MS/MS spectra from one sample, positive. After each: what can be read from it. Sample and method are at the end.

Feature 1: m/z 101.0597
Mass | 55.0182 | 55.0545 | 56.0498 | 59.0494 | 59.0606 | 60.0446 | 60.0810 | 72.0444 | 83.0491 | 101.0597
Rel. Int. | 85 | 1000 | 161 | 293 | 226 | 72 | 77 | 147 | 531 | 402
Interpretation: Likely 5-valerolactone, O=C1CCCCO1 or a close isomer (C5H8O2, [M+H]+). Likely class: Lactones. Observed at 0.1 min.
Ranked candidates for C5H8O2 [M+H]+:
- 5-valerolactone, O=C1CCCCO1 (0.48)
- Gamma-Valerolactone, CC1CCC(=O)O1 (0.04)
- other (0.48)
Peak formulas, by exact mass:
- 101.0597 C5H9O2+ precursor
- 83.0491 C5H7O+ loss of H2O
- 59.0494 C3H7O+ loss of C2H2O
- 55.0545 C4H7+ loss of CH2O2
- 55.0182 C3H3O+ loss of C2H6O

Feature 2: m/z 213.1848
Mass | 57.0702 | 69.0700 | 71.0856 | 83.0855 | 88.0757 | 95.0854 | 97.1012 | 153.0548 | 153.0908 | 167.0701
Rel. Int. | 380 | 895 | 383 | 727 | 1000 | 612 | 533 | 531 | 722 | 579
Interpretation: C13H25O2+; most likely C13H24O2 as [M+H]+. No structure assigned. Observed at 0.1 min.
Peak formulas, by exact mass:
- 97.1012 C7H13+
- 95.0854 C7H11+
- 83.0855 C6H11+
- 71.0856 C5H11+
- 69.0700 C5H9+
- 57.0702 C4H9+

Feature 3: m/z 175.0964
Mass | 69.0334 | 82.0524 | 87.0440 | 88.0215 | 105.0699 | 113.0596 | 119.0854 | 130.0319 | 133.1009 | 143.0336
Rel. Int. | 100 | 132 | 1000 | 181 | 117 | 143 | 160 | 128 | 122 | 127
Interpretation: Tentative composition C8H15O4+. Observed at 0.1 min.
Peak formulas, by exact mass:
- 113.0596 C6H9O2+ loss of C2H6O2
- 87.0440 C4H7O2+ loss of C4H8O2
- 69.0334 C4H5O+

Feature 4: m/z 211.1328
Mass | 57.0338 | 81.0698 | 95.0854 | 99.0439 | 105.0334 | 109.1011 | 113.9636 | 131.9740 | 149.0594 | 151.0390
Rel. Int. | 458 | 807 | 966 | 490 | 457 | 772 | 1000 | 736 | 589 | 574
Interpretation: C12H19O3+; most likely C12H18O3 as [M+H]+. No structure assigned. Observed at 0.2 min.
Peak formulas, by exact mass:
- 149.0594 C9H9O2+ loss of C3H10O
- 109.1011 C8H13+
- 105.0334 C7H5O+
- 99.0439 C5H7O2+
- 95.0854 C7H11+
- 81.0698 C6H9+
- 57.0338 C3H5O+

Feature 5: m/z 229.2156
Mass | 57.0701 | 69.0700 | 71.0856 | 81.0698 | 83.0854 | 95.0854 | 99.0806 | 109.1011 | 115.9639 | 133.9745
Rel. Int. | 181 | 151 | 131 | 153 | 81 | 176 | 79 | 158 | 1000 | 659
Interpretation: C14H29O2+; most likely C14H28O2 as [M+H]+. No structure assigned. Some main peaks are unassigned, so the spectrum may be mixed. Observed at 0.2 min.

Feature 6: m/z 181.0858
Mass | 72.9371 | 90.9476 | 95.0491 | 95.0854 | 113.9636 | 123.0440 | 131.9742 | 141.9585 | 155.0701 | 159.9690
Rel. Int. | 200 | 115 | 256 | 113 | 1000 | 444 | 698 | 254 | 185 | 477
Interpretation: Tentative composition C10H13O3+. Some main peaks are unassigned, so the spectrum may be mixed. Observed at 0.2 min.

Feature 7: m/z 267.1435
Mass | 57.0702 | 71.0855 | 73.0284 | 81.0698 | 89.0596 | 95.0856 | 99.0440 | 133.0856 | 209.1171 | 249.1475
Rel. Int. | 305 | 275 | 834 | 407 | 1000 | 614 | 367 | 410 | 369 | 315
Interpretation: C11H23O7+; most likely C11H22O7 as [M+H]+. No structure assigned. Observed at 0.2 min.
Ranked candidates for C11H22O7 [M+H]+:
- O=COCCOCCOCCOCCOCCO (in silico) (0.20)
- other (0.80)
Peak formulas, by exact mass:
- 133.0856 C6H13O3+
- 99.0440 C5H7O2+
- 95.0856 C7H11+
- 89.0596 C4H9O2+
- 81.0698 C6H9+
- 73.0284 C3H5O2+
- 71.0855 C5H11+
- 57.0702 C4H9+

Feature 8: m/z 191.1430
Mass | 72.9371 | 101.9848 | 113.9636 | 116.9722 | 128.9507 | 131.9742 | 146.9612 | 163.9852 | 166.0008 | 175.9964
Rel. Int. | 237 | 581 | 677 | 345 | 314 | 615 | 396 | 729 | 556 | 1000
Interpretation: The ion is C13H19O+. This scan alone may not settle the call. Some main peaks are unassigned, so the spectrum may be mixed. Observed at 0.2 min.

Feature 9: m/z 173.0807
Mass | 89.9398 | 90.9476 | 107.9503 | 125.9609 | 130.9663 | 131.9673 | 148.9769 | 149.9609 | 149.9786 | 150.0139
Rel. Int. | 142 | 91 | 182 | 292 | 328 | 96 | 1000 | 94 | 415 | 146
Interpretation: The ion is C8H13O4+. This scan alone may not settle the call. Some main peaks are unassigned, so the spectrum may be mixed. Observed at 0.2 min.

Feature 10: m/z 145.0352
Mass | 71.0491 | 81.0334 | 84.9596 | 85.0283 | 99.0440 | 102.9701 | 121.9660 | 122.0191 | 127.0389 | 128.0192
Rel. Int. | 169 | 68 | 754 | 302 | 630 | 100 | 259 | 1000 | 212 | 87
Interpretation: By mass alone: 99.0440 C5H7O2+, 85.0283 C4H5O2+, 81.0334 C5H5O+, 71.0491 C4H7O+. Observed at 0.2 min.

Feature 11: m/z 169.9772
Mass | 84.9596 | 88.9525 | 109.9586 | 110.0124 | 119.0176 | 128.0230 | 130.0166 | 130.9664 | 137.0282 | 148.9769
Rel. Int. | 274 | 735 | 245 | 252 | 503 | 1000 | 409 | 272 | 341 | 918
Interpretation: Reads as inorganic or metal-containing ion. This scan alone may not settle the call. Observed at 0.2 min.

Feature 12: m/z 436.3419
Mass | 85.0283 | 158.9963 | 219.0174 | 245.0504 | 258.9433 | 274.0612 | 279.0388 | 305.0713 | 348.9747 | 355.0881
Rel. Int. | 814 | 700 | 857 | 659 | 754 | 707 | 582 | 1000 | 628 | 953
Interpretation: Tentative composition C26H46NO4+. Some main peaks are unassigned, so the spectrum may be mixed. Observed at 0.2 min.

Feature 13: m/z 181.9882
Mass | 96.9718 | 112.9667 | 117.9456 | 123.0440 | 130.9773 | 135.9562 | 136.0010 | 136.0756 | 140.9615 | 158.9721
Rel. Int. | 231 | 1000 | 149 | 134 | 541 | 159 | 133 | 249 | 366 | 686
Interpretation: Reads as inorganic or metal-containing ion. This scan alone may not settle the call. Observed at 0.2 min.

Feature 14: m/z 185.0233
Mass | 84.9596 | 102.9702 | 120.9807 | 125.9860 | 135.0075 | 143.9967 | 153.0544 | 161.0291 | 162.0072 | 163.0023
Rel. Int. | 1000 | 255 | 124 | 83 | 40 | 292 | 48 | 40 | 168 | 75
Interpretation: Probably not a sample metabolite as such: calcium adduct ion, CaC5H9N2O3+. Observed at 0.3 min.

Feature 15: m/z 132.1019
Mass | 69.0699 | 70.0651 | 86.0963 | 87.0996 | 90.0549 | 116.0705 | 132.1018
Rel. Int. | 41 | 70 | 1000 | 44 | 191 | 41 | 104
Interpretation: Tentatively Leucine, CC(C)CC(N)C(=O)O or a related isomer (C6H13NO2, [M+H]+). Likely class: Carboxylic acids and derivatives. Observed at 0.3 min.
Ranked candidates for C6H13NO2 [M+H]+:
- Leucine, CC(C)CC(N)C(=O)O (0.55)
- Isoleucine, CCC(C)C(N)C(=O)O (0.06)
- other (0.39)
Peak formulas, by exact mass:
- 132.1018 C6H14NO2+ precursor
- 116.0705 C5H10NO2+ loss of CH4
- 90.0549 C3H8NO2+ loss of C3H6
- 86.0963 C5H12N+ loss of CH2O2
- 70.0651 C4H8N+ loss of C2H6O2
- 69.0699 C5H9+ loss of CH5NO2

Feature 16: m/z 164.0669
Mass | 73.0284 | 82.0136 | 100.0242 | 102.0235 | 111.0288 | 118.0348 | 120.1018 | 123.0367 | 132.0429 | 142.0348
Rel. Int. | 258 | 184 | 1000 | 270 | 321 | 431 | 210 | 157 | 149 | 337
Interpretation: By mass alone: 73.0284 C3H5O2+. Observed at 0.3 min.

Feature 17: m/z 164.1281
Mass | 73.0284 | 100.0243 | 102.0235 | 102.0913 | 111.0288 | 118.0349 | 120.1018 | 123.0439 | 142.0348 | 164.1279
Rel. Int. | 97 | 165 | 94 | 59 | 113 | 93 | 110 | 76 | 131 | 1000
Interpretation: Tentative composition C7H18NO3+. Observed at 0.3 min.

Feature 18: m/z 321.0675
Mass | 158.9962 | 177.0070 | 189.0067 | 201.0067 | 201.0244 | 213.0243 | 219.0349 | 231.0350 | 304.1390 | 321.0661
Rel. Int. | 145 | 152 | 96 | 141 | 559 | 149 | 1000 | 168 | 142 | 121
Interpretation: No confident match or formula. Observed at 0.3 min.

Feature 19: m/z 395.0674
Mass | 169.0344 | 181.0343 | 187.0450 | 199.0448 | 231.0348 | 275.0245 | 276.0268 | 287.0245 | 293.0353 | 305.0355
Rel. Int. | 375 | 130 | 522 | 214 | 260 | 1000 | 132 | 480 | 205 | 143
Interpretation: Ranked ion formulas (unconfirmed): C18H16N2NaO5S+, score 0.10. Observed at 0.3 min.

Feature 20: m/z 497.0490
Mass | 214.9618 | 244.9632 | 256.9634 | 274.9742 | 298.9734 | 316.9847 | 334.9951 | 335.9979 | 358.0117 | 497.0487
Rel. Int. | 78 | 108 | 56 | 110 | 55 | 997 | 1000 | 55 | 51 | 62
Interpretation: Probably not a sample metabolite as such: iron adduct ion, FeC18H21N2O11+. Observed at 0.4 min.

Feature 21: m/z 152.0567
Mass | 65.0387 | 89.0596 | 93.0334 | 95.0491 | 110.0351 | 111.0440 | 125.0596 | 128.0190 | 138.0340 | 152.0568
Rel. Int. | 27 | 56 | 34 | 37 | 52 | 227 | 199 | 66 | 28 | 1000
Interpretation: Tentative composition C5H6N5O+. Observed at 0.4 min.

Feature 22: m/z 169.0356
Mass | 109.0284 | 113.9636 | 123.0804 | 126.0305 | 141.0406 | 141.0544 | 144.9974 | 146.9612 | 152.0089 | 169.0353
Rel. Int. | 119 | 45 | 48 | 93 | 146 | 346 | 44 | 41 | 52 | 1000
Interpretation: C5H5N4O3+; most likely C5H4N4O3 as [M+H]+. No structure assigned. Observed at 0.4 min.

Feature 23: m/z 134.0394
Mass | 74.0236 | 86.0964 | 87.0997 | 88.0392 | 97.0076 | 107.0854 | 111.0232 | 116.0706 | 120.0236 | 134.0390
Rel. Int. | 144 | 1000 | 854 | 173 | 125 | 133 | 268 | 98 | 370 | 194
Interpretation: No confident match or formula. Observed at 0.4 min.

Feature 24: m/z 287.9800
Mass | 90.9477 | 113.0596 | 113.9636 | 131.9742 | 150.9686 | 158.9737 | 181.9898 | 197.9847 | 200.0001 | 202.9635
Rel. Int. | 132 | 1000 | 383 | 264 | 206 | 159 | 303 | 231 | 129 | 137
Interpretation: Probably not a sample metabolite as such: iron adduct ion, FeC8H10NO7+. Observed at 0.4 min.

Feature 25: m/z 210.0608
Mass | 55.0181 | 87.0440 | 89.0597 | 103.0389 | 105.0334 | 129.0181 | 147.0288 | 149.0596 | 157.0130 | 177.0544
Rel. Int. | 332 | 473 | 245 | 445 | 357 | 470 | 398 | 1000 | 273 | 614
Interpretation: C6H12NO7+; most likely C6H8O7 as [M+NH4]+. No structure assigned. Observed at 0.4 min.

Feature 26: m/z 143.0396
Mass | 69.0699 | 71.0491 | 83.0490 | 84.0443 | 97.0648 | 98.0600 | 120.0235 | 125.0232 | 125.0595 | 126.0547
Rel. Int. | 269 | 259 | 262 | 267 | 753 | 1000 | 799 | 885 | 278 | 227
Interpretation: By mass alone: 98.0600 C5H8NO+, 97.0648 C6H9O+, 84.0443 C4H6NO+, 83.0490 C5H7O+, 71.0491 C4H7O+, 69.0699 C5H9+. Often a marker: 84.0443 (glutamate or glutamine fragment); isomers are possible. Observed at 0.4 min.

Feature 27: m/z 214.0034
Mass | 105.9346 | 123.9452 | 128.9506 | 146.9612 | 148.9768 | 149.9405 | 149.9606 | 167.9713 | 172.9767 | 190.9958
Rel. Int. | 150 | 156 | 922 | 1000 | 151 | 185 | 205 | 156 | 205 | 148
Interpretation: Reads as inorganic or metal-containing ion. Observed at 0.5 min.

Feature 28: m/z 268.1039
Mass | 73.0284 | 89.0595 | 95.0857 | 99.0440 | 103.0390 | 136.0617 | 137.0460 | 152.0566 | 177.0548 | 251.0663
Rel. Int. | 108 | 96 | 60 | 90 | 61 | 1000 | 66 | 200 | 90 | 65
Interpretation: Likely Adenosine, Nc1ncnc2c1ncn2C1OC(CO)C(O)C1O or a close isomer (C10H13N5O4, [M+H]+). Observed at 0.5 min.
Ranked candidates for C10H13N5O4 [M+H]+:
- Adenosine, Nc1ncnc2c1ncn2C1OC(CO)C(O)C1O (0.44)
- other (0.56)
Peak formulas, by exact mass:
- 152.0566 C5H6N5O+
- 137.0460 C5H5N4O+
- 136.0617 C5H6N5+
- 103.0390 C4H7O3+
- 99.0440 C5H7O2+
- 95.0857 C7H11+
- 89.0595 C4H9O2+
- 73.0284 C3H5O2+

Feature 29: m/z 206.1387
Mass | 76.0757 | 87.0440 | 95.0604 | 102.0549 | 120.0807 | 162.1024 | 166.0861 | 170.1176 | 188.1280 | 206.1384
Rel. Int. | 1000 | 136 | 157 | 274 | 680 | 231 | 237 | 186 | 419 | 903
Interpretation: [M+H]+ of C9H19NO4, probably Dexpanthenol, CC(C)(CO)C(O)C(=O)NCCCO. Likely class: Fatty Acyls. Observed at 0.5 min.
Ranked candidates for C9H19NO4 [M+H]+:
- Dexpanthenol, CC(C)(CO)C(O)C(=O)NCCCO (0.80)
- other (0.20)
Peak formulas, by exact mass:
- 206.1384 C9H20NO4+ precursor
- 188.1280 C9H18NO3+ loss of H2O
- 170.1176 C9H16NO2+ loss of 2 H2O
- 120.0807 C8H10N+ loss of CH10O4
- 102.0549 C4H8NO2+ (piece *C(=O)NCCCO)
- 87.0440 C4H7O2+
- 76.0757 C3H10NO+

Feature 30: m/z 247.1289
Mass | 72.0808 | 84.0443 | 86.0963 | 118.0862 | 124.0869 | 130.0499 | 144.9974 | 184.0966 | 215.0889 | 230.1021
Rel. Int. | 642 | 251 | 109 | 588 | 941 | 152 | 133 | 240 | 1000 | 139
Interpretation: C10H19N2O5+; most likely C10H18N2O5 as [M+H]+. No structure assigned. Observed at 0.5 min.

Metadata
Source given for the study: built environment
MS platform: Q Exactive
Preparation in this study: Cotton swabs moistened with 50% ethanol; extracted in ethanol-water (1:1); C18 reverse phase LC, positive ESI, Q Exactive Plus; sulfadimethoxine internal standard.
Method: C18 positive ESI Q Exactive Plus
Extract: 50% ethanol
Material: linoleum surface swab
Surface location: floor_Office
Setting: research building
Title: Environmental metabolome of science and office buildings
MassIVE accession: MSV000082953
